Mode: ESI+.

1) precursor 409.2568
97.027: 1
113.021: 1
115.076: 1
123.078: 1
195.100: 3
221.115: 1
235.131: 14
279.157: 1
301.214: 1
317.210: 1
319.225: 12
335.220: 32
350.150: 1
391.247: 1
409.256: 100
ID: Fragments: 335.220 C18H32NaO4+, 319.225 C18H32NaO3+, 235.131 C12H20NaO3+. Tentative composition C21H38NaO6+. It comes off at 8.5 min.

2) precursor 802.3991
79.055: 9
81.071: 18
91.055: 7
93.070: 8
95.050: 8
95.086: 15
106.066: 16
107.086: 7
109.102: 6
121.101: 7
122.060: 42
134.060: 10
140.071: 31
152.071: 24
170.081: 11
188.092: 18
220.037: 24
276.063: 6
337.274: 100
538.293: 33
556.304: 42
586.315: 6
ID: By mass alone: 122.060 C7H8NO+, 106.066 C7H8N+, 95.086 C7H11+, 81.071 C6H9+, 79.055 C6H7+. It comes off at 8.6 min.

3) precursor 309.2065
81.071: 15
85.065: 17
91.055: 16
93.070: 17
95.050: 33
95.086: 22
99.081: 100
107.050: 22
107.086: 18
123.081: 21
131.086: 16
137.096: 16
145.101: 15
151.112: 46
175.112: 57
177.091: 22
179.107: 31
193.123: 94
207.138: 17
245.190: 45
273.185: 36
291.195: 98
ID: Neutral losses: H2O to 291.195, 2 H2O to 273.185, CH2O2 + H2O to 245.190. Assigned ions: 291.195 C18H27O3+, 99.081 C6H11O+. Tentatively the lipid FA 18:4;O2 (C18H28O4, [M+H]+). It comes off at 8.6 min.

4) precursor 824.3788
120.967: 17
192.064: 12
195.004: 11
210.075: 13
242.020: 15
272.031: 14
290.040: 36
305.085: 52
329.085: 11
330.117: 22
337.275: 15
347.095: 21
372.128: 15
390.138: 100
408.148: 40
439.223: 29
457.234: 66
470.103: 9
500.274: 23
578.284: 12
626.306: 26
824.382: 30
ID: Neutral losses: C12H20O10 to 500.274. It comes off at 8.6 min.

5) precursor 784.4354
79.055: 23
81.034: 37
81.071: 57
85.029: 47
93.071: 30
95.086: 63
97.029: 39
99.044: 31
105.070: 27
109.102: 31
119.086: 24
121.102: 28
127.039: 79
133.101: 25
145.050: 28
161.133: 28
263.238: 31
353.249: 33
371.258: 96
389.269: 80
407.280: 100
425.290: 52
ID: By mass alone: 127.039 C6H7O3+, 97.029 C5H5O2+, 95.086 C7H11+, 85.029 C4H5O2+, 81.071 C6H9+. It comes off at 8.6 min.

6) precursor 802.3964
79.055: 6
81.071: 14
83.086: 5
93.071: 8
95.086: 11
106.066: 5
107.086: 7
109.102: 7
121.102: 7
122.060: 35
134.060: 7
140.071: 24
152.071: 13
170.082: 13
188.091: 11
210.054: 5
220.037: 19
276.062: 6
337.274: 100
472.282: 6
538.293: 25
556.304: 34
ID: By mass alone: 122.060 C7H8NO+, 121.102 C9H13+, 95.086 C7H11+, 93.071 C7H9+, 81.071 C6H9+. It comes off at 8.6 min.

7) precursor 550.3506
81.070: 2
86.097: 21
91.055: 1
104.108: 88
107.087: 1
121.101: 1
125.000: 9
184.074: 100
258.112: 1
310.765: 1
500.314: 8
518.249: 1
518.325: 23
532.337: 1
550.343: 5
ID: Neutral losses: CH4O to 518.325. Peaks explained: 184.074 C5H15NO4P+, 104.108 C5H14NO+. Tentatively the lipid LPC 19:2;O (C27H52NO8P, [M+H]+). It comes off at 8.7 min.

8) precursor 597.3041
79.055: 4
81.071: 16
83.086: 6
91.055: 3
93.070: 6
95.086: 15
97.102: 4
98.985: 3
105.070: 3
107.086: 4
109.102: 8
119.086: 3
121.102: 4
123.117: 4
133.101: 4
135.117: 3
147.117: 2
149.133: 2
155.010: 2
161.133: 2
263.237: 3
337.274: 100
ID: Fragments: 337.274 C21H37O3+, 109.102 C8H13+, 95.086 C7H11+, 93.070 C7H9+, 83.086 C6H11+, 81.071 C6H9+. Tentatively the lipid LPI 18:2 (C27H49O12P, [M+H]+). It comes off at 8.7 min.

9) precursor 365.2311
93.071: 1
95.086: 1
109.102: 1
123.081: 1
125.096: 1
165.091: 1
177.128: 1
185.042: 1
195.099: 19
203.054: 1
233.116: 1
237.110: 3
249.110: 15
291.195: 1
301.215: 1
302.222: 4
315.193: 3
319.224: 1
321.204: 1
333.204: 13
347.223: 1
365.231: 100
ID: Fragments: 333.204 C18H30NaO4+, 249.110 C12H18NaO4+, 195.099 C9H16NaO3+. Tentative composition C19H34NaO5+. It comes off at 8.7 min.

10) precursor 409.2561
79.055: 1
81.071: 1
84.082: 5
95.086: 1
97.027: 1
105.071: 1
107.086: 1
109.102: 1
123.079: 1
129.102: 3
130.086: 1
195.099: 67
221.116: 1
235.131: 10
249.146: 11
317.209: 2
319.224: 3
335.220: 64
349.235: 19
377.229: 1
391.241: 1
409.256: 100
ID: Neutral losses: C2H4O2 to 349.235. By mass alone: 84.082 C5H10N+. Formula candidates: C21H38NaO6+ (86% of fragment height). It comes off at 8.8 min.

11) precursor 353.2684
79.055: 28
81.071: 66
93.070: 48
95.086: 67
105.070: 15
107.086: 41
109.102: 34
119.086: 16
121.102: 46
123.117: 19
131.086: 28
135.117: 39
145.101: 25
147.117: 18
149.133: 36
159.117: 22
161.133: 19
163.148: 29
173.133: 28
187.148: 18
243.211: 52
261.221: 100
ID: Peaks explained: 261.221 C18H29O+, 243.211 C18H27+, 95.086 C7H11+, 81.071 C6H9+. Tentatively the lipid MG 18:3 (C21H36O4, [M+H]+). It comes off at 8.8 min.

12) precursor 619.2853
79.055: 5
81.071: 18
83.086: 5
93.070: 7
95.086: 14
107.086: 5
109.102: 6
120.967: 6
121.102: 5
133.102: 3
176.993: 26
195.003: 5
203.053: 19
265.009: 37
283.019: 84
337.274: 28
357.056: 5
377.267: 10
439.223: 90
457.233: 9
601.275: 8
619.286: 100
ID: Neutral losses: C6H10O5 to 457.233, C6H12O6 to 439.223. Fragment formulas: 439.223 C21H37NaO6P+, 337.274 C21H37O3+, 283.019 C6H13NaO9P+, 265.009 C6H11NaO8P+. Tentatively the lipid LPI 18:2 (C27H49O12P, [M+Na]+). It comes off at 8.9 min.

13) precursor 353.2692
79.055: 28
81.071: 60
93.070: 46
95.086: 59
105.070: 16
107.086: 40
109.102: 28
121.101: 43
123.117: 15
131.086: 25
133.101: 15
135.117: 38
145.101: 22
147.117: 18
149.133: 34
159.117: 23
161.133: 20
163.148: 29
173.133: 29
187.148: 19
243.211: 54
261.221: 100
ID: Assigned ions: 261.221 C18H29O+, 243.211 C18H27+, 121.101 C9H13+, 95.086 C7H11+, 93.070 C7H9+, 81.071 C6H9+. Tentatively the lipid MG 18:3 (C21H36O4, [M+H]+). It comes off at 8.9 min.

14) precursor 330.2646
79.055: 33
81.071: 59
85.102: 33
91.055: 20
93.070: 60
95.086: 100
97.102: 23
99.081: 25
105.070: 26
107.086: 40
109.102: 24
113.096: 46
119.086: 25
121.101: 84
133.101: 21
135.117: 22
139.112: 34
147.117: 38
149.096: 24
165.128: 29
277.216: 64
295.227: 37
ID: Neutral losses: H2O + NH3 to 295.227. Fragment formulas: 121.101 C9H13+, 95.086 C7H11+. Tentatively CCCCCC1OC1CC1OC1CCCCCCCC(=O)O or a related isomer (C18H32O4, [M+NH4]+). It comes off at 8.9 min.
Candidates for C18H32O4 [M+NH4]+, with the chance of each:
  CCCCCC1OC1CC1OC1CCCCCCCC(=O)O 0.41
  something else 0.59

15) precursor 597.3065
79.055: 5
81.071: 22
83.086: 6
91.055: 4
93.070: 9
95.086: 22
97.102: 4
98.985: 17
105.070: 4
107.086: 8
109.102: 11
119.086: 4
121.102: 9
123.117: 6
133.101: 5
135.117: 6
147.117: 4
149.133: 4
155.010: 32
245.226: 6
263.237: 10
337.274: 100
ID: Assigned ions: 337.274 C21H37O3+, 155.010 C3H8O5P+, 81.071 C6H9+. Tentatively the lipid LPI 18:2 (C27H49O12P, [M+H]+). It comes off at 8.9 min.

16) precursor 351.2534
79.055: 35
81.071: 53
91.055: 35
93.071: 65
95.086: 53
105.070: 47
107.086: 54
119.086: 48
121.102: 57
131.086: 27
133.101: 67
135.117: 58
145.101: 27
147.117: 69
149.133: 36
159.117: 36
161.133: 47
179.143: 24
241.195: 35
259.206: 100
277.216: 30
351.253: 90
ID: Fragment formulas: 259.206 C18H27O+, 147.117 C11H15+. Ion C21H35O4+, likely [M+H]+ of C21H34O4; structure open. It comes off at 8.9 min.

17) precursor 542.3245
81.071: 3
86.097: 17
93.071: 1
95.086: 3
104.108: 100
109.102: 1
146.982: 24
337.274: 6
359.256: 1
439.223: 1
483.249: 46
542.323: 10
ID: Fragments: 483.249 C23H41NaO7P+, 337.274 C21H37O3+, 146.982 C2H5NaO4P+, 104.108 C5H14NO+, 86.097 C5H12N+. Ion C26H50NNaO7P+, likely [M+Na]+ of C26H50NO7P; structure open. It comes off at 9.0 min.

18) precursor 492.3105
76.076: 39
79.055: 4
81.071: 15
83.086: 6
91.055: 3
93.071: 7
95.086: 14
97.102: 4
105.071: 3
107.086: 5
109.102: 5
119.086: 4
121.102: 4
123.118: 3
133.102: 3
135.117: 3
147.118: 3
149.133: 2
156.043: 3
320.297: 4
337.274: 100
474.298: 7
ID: Formula candidates: C31H42NO4+ (92% of fragment height); C24H47NO7P+ (100% of fragment height). If C31H42NO4+: main product ions: 337.274 C21H37O3+, 81.071 C6H9+, 76.076 C3H10NO+. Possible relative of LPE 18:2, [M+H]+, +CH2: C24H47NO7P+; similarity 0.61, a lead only. It comes off at 9.0 min.

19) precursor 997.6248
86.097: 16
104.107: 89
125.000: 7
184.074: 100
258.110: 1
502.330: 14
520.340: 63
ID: By mass alone: 104.107 C5H14NO+, 86.097 C5H12N+. Commonly read as 104.107 (choline), though other structures fit. It comes off at 9.0 min.

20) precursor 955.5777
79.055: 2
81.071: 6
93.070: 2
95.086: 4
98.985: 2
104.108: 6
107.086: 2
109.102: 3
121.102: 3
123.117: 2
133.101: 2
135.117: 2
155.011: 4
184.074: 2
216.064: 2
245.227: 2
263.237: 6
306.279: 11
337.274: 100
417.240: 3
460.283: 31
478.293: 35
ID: Main product ions: 478.293 C23H45NO7P+, 460.283 C23H43NO6P+, 337.274 C21H37O3+, 306.279 C20H36NO+. Tentative composition C46H89N2O14P2+. Class: Glycerophospholipids. It comes off at 9.0 min.

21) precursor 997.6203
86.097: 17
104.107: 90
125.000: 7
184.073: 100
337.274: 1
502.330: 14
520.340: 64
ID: By mass alone: 104.107 C5H14NO+, 86.097 C5H12N+. Commonly read as 104.107 (choline), though other structures fit. It comes off at 9.0 min.

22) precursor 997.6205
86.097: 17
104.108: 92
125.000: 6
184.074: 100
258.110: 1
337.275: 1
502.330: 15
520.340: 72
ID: By mass alone: 104.108 C5H14NO+, 86.097 C5H12N+. Commonly read as 104.108 (choline), though other structures fit. It comes off at 9.0 min.

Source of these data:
Source: Mus musculus
Instrument: Q Exactive
Preparation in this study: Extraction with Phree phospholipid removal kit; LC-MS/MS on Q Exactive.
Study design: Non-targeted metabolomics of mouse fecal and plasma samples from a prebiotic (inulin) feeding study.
Sample: treatment: inulin prebiotic; extract: Phree phospholipid removal kit
Study: Plasma and Fecal Samples
Accession: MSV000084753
